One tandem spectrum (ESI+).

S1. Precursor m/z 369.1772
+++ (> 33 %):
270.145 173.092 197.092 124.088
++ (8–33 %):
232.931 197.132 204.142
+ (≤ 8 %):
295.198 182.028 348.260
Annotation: Low-mass fragments fit 173.092 C7H13N2O3+. Tentative formulas, best first: C16H25N4O6+ (score 0.13, explains 73%). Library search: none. tR 0.6 min.

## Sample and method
Sample origin: Zea mays with Bacillus subtilis
Instrument: Q-Exactive
Preparation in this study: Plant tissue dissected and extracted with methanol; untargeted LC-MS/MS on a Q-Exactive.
Material: corn plant tissue
Extract: methanol
Treatment: Bacillus subtilis inoculation
Project: Corn-Bacillus Interaction V
Keywords: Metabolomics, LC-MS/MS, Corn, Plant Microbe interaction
